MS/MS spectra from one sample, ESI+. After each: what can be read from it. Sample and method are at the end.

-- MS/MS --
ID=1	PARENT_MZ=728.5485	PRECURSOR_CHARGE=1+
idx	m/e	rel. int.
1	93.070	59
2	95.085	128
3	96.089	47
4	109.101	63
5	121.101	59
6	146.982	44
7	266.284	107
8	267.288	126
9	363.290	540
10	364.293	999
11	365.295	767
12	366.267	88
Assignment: Fragments with one fitting formula: 121.101 C9H13+, 109.101 C8H13+, 95.085 C7H11+, 93.070 C7H9+. Formula: undetermined. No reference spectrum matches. RT = 56.7 min

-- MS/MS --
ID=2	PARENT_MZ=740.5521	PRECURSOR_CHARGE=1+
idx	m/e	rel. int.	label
1	378.346	110
2	379.324	141	C27H41N+•
3	380.301	76
4	681.523	999
5	722.605	40
Assignment: Ion C40H80NNaO7P+, likely [M+Na]+ of C40H80NO7P; structure open. Likely class: Glycerophospholipids. A better scan would help confirm this. RT = 57.0 min

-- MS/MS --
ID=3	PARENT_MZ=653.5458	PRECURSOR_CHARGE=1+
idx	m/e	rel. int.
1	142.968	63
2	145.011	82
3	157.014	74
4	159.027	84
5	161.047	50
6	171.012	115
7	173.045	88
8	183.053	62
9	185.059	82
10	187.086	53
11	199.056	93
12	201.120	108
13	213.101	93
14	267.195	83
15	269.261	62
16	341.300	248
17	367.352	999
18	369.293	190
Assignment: Composition C43H73O4+; not identified further. A better scan would help confirm this. Much of the strong signal is not assigned to this ion. RT = 57.0 min

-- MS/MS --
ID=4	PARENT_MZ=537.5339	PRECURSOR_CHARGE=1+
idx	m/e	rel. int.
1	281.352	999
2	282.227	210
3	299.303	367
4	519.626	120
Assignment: Ion formula probably C34H69N2O2+. Much of the strong signal is not assigned to this ion. RT = 57.3 min

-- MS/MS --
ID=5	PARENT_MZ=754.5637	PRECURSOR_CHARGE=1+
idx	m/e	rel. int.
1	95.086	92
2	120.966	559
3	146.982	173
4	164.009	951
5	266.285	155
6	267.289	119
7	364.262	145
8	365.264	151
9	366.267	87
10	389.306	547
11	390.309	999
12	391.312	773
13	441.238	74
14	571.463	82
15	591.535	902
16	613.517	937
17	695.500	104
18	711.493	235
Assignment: Fragments with one fitting formula: 95.086 C7H11+. Formula: undetermined. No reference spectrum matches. RT = 57.4 min

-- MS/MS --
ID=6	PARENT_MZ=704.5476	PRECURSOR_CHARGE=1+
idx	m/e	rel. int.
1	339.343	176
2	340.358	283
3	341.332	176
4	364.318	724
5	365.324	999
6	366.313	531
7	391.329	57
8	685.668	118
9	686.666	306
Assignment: Ion formula probably C39H77NO7P+. What was isolated is the M+2 isotope of that ion. RT = 57.7 min

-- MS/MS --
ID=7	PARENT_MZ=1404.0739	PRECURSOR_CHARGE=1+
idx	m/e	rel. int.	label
1	121.101	45	C9H13+
2	135.117	43	C10H15+
3	265.252	42	C18H33O+
4	266.285	57	C18H36N+
5	279.268	102	C19H35O+
6	313.273	47
7	339.290	999	C21H39O3+
8	364.261	169	C18H39NO4P+
9	561.524	52
Assignment: Likely the lipid PE O-34:2 (C39H76NO7P, [2M+H]+). This ion alone may not settle the call. RT = 57.7 min

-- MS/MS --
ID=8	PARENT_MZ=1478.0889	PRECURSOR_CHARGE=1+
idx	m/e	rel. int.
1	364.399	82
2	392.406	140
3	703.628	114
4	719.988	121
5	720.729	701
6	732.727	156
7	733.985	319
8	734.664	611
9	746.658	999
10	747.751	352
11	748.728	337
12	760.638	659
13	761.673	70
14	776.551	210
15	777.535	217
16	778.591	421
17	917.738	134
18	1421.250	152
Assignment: Ion formula probably C82H156N2NaO14P2+. This ion alone may not settle the call. Much of the strong signal is not assigned to this ion. RT = 57.7 min

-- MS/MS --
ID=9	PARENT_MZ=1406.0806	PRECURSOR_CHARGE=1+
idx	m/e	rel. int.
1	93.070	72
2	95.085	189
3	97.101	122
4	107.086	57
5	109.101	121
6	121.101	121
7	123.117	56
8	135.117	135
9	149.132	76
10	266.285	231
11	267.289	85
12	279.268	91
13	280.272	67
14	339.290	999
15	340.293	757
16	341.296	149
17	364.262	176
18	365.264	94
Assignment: Fragments with one fitting formula: 149.132 C11H17+, 135.117 C10H15+, 123.117 C9H15+, 121.101 C9H13+, 109.101 C8H13+, 107.086 C8H11+, 97.101 C7H13+, 95.085 C7H11+, 93.070 C7H9+. Formula: undetermined. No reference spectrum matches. RT = 57.7 min

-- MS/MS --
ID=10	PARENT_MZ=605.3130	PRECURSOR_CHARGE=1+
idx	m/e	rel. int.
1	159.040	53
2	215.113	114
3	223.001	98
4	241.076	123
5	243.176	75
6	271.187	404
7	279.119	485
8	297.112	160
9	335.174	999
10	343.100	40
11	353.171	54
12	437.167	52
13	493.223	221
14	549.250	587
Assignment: Composition C33H51O6P2+; not identified further. A better scan would help confirm this. RT = 58.0 min

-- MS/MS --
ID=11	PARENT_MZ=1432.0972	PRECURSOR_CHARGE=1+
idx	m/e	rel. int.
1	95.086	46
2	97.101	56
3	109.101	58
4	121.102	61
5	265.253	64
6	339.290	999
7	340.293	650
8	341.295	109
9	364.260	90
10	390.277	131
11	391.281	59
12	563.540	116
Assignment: Fragments with one fitting formula: 121.102 C9H13+, 109.101 C8H13+, 97.101 C7H13+. Formula: undetermined. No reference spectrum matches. RT = 58.0 min

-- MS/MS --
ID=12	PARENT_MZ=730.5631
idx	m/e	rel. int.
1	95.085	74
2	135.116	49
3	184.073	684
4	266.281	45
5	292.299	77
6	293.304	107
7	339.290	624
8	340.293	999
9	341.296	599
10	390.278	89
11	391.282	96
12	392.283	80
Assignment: Ion formula probably C41H79NO7P+. What was isolated is the M+2 isotope of that ion. RT = 58.0 min

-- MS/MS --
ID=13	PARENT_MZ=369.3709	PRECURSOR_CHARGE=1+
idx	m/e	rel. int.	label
1	95.085	185	C7H11+
2	97.101	266	C7H13+
3	103.075	457	C5H11O2+
4	109.101	161	C8H13+
5	117.091	196	C6H13O2+
6	121.101	185	C9H13+
7	125.096	166	C8H13O+
8	135.117	211	C10H15+
9	139.112	209	C9H15O+
10	149.133	197	C11H17+
11	153.127	166	C10H17O+
12	163.148	148	C12H19+
13	201.185	129	C12H25O2+
14	215.201	123	C13H27O2+
15	229.216	146	C14H29O2+
16	243.232	141	C15H31O2+
17	257.247	119	C16H33O2+
18	369.373	999	precursor
Assignment: Ion formula probably C24H49O2+. Likely class: Fatty Acyls. RT = 58.1 min

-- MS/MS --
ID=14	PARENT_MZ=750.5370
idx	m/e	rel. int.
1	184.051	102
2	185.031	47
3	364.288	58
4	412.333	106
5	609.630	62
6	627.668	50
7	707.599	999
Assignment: Composition C41H78NNaO7P+; not identified further. A better scan would help confirm this. Much of the strong signal is not assigned to this ion. RT = 58.1 min

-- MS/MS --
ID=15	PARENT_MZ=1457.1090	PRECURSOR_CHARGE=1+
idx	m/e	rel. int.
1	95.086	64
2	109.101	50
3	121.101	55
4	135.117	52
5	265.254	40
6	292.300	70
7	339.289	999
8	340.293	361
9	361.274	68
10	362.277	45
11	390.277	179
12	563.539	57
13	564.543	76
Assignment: Fragments with one fitting formula: 135.117 C10H15+, 121.101 C9H13+, 109.101 C8H13+, 95.086 C7H11+. Formula: undetermined. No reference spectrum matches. RT = 58.2 min

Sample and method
Organism: Homo sapiens
Instrument: LTQ Orbitrap Velos
Study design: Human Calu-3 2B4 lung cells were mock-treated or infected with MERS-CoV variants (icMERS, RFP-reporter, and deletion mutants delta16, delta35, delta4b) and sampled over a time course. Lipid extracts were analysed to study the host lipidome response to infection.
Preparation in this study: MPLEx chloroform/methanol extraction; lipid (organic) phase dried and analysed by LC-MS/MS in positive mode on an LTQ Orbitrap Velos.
Treatment: MERS-CoV expressing RFP infection
Time: 3 hours
Method: lipidomics, positive mode
Material: Calu-3 2B4 cells
Dataset: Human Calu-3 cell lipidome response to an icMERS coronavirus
